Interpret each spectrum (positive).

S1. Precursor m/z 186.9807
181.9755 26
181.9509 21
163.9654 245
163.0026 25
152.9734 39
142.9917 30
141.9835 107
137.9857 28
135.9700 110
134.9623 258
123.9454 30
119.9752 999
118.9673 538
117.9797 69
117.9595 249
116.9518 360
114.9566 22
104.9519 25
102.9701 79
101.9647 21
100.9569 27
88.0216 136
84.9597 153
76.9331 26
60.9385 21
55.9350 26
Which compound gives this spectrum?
Reads as inorganic or metal-containing ion. Confidence 0.80. RT 398 s.

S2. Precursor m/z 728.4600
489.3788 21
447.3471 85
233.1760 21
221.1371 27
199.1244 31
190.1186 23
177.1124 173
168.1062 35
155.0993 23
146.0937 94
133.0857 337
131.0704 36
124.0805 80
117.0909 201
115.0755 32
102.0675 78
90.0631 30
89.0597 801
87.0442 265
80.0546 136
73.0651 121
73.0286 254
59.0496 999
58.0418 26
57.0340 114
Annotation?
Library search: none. Ranked ion formulas (unconfirmed): C38H66NO12+, score 0.11. Fragments with one fitting formula: 89.0597 C4H9O2+, 87.0442 C4H7O2+, 73.0651 C4H9O+, 73.0286 C3H5O2+, 59.0496 C3H7O+, 57.0340 C3H5O+. Often a marker: 89.0597 (polyethylene glycol unit); isomers are possible. RT 403 s.

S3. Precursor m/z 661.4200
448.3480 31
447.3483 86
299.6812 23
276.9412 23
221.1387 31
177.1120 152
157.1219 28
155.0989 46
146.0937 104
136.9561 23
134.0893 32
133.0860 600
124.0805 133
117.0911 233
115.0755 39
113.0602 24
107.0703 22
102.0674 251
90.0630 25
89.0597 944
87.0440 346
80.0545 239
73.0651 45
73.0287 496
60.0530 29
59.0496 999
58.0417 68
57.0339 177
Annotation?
Best ion formula, uncertain: C34H61O12+. Confidence 0.51. RT 416 s.
Peak formulas, by exact mass: 447.3483 C28H47O4+ | 177.1120 C8H17O4+ | 133.0860 C6H13O3+ | 117.0911 C6H13O2+ | 89.0597 C4H9O2+ | 87.0440 C4H7O2+ | 73.0651 C4H9O+ | 73.0287 C3H5O2+ | 59.0496 C3H7O+ | 57.0339 C3H5O+

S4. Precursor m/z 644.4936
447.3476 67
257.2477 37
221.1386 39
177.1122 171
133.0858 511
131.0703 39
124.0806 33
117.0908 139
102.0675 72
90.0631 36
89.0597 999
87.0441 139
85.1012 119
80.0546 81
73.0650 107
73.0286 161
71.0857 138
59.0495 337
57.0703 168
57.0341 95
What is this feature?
[M+NH4]+ of C32H66O11; a weak lead is CCCCCCCCCCCCOCCOCCOCCOCCOCCOCCOCCOCCOCCOCCO or something close to it. Confidence 0.65. RT 414 s.
Peak formulas, by exact mass: 177.1122 C8H17O4+ | 133.0858 C6H13O3+ | 117.0908 C6H13O2+ | 89.0597 C4H9O2+ | 87.0441 C4H7O2+ | 85.1012 C6H13+ | 73.0650 C4H9O+ | 73.0286 C3H5O2+ | 71.0857 C5H11+ | 59.0495 C3H7O+ | 57.0703 C4H9+ | 57.0341 C3H5O+
Structure candidates for C32H66O11 [M+NH4]+, most likely first: 0.65 CCCCCCCCCCCCOCCOCCOCCOCCOCCOCCOCCOCCOCCOCCO | 0.35 none of these

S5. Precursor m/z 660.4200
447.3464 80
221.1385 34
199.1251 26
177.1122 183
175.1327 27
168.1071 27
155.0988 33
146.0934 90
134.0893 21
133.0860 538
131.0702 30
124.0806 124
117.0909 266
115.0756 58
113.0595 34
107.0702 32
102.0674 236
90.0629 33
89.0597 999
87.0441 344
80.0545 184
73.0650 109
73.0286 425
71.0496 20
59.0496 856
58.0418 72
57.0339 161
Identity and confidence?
C30H62NO14+; most likely C30H58O14 as [M+NH4]+. No structure assigned. Confidence 0.70. RT 386 s.
Peak formulas, by exact mass: 447.3464 C28H47O4+ | 177.1122 C8H17O4+ | 133.0860 C6H13O3+ | 117.0909 C6H13O2+ | 115.0756 C6H11O2+ | 89.0597 C4H9O2+ | 87.0441 C4H7O2+ | 73.0650 C4H9O+ | 73.0286 C3H5O2+ | 59.0496 C3H7O+ | 57.0339 C3H5O+

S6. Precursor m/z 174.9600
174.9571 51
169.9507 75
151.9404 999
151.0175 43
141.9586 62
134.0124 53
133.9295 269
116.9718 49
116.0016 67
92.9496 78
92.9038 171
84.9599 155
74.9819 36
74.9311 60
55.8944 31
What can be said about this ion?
Reads as inorganic or metal-containing ion. Confidence 0.80. RT 408 s.

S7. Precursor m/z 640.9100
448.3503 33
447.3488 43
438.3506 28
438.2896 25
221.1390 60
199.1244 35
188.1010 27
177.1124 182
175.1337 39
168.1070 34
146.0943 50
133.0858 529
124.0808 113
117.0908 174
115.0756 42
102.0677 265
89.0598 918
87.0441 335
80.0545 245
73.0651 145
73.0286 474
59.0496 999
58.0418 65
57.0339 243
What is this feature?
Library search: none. No confident formula. Fragments with one fitting formula: 89.0598 C4H9O2+, 87.0441 C4H7O2+, 73.0651 C4H9O+, 73.0286 C3H5O2+, 59.0496 C3H7O+, 57.0339 C3H5O+. Often a marker: 89.0598 (polyethylene glycol unit); isomers are possible. RT 418 s.

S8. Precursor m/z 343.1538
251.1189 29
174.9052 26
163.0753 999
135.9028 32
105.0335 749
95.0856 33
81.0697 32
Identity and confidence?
[M+H]+ of C20H22O5; probably Di(propylene glycol) dibenzoate, CC(COCC(C)OC(=O)c1ccccc1)OC(=O)c1ccccc1 or a near isomer. Likely class: Benzene and substituted derivatives. Confidence 0.83. RT 386 s.
Peak formulas, by exact mass: 163.0753 C10H11O2+ | 105.0335 C7H5O+
Structure candidates for C20H22O5 [M+H]+, most likely first: 0.30 Di(propylene glycol) dibenzoate, CC(COCC(C)OC(=O)c1ccccc1)OC(=O)c1ccccc1 | 0.11 2-(2-benzoyloxypropoxy)propyl benzoate, CC(COC(=O)c1ccccc1)OCC(C)OC(=O)c1ccccc1 | 0.10 3-(3-benzoyloxypropoxy)propyl benzoate, O=C(OCCCOCCCOC(=O)c1ccccc1)c1ccccc1 | 0.09 2-(1-benzoyloxypropan-2-yloxy)propyl benzoate, CC(COC(=O)c1ccccc1)OC(C)COC(=O)c1ccccc1 | 0.40 none of these

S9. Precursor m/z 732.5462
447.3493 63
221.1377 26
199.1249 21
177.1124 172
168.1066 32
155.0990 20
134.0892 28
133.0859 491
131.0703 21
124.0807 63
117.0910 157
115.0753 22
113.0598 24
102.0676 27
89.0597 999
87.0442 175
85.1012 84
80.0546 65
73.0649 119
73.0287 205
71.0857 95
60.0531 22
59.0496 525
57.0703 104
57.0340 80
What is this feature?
[M+NH4]+ of C36H74O13; a weak lead is CCCCCCCCCCCCOCCOCCOCCOCCOCCOCCOCCOCCOCCOCCOCCOCCO or something close to it. Likely class: Organooxygen compounds. Confidence 0.51. RT 413 s.
Peak formulas, by exact mass: 177.1124 C8H17O4+ | 133.0859 C6H13O3+ | 117.0910 C6H13O2+ | 89.0597 C4H9O2+ | 87.0442 C4H7O2+ | 85.1012 C6H13+ | 73.0649 C4H9O+ | 73.0287 C3H5O2+ | 71.0857 C5H11+ | 59.0496 C3H7O+ | 57.0703 C4H9+ | 57.0340 C3H5O+
Structure candidates for C36H74O13 [M+NH4]+, most likely first: 0.51 CCCCCCCCCCCCOCCOCCOCCOCCOCCOCCOCCOCCOCCOCCOCCOCCO | 0.49 none of these

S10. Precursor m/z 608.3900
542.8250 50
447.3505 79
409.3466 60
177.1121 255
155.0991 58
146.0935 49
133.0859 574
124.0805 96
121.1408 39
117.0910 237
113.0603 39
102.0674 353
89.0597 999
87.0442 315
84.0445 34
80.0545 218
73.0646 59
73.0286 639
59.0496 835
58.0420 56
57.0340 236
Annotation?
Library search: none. Ranked ion formulas (unconfirmed): C30H59NO9P+, score 0.42; C32H54N3O8+, score 0.08. Fragments with one fitting formula: 89.0597 C4H9O2+, 87.0442 C4H7O2+, 73.0286 C3H5O2+, 59.0496 C3H7O+, 57.0340 C3H5O+. Often a marker: 89.0597 (polyethylene glycol unit); isomers are possible. RT 396 s.

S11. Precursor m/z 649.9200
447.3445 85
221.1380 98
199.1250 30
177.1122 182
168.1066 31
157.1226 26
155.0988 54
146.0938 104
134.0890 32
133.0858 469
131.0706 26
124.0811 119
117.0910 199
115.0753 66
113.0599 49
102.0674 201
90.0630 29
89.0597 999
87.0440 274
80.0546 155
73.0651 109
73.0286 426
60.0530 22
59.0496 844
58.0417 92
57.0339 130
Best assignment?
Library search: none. No confident formula. Fragments with one fitting formula: 89.0597 C4H9O2+, 87.0440 C4H7O2+, 73.0651 C4H9O+, 73.0286 C3H5O2+, 59.0496 C3H7O+, 57.0339 C3H5O+. Often a marker: 89.0597 (polyethylene glycol unit); isomers are possible. RT 385 s.

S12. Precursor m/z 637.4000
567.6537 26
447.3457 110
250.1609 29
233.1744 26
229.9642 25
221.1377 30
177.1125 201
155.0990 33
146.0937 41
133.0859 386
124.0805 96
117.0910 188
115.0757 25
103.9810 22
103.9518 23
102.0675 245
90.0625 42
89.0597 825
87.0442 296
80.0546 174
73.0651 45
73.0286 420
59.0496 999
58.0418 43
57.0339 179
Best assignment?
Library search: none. No confident formula. Fragments with one fitting formula: 89.0597 C4H9O2+, 87.0442 C4H7O2+, 73.0286 C3H5O2+, 59.0496 C3H7O+, 57.0339 C3H5O+. Often a marker: 89.0597 (polyethylene glycol unit); isomers are possible. RT 414 s.

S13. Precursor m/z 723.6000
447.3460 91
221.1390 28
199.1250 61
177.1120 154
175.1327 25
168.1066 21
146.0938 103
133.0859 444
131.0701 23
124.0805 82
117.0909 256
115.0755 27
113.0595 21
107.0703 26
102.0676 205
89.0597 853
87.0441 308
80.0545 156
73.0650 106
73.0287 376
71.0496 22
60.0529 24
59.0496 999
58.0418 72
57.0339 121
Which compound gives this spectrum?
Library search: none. No confident formula. Fragments with one fitting formula: 89.0597 C4H9O2+, 87.0441 C4H7O2+, 73.0650 C4H9O+, 73.0287 C3H5O2+, 59.0496 C3H7O+, 57.0339 C3H5O+. Often a marker: 89.0597 (polyethylene glycol unit); isomers are possible. RT 383 s.

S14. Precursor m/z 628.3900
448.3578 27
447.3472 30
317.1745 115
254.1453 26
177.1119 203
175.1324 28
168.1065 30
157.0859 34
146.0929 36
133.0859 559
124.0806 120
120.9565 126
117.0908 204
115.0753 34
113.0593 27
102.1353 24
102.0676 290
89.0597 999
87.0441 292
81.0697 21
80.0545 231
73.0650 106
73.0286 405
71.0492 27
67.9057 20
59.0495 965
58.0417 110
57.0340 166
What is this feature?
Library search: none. No confident formula. Fragments with one fitting formula: 89.0597 C4H9O2+, 87.0441 C4H7O2+, 73.0650 C4H9O+, 73.0286 C3H5O2+, 59.0495 C3H7O+, 57.0340 C3H5O+. Often a marker: 89.0597 (polyethylene glycol unit); isomers are possible. RT 394 s.

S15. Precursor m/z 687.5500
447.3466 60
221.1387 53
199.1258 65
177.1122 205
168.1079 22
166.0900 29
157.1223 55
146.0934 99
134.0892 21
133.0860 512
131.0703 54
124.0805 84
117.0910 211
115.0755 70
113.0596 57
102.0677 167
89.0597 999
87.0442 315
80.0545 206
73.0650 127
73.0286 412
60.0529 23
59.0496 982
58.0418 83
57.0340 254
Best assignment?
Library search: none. Ranked ion formulas (unconfirmed): C38H75N2O8+, score 0.34. Fragments with one fitting formula: 115.0755 C6H11O2+, 89.0597 C4H9O2+, 87.0442 C4H7O2+, 73.0650 C4H9O+, 73.0286 C3H5O2+, 59.0496 C3H7O+, 57.0340 C3H5O+. Often a marker: 89.0597 (polyethylene glycol unit); isomers are possible. RT 408 s.

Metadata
Source: Homo sapiens
Mass spectrometer: Q Exactive
Preparation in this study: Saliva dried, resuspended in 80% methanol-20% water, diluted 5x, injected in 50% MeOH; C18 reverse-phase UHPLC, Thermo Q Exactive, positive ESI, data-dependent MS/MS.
Material: saliva
Time: 10:00 h
Extract: 80% methanol
Study: SEED - Saliva Dataset
Accession: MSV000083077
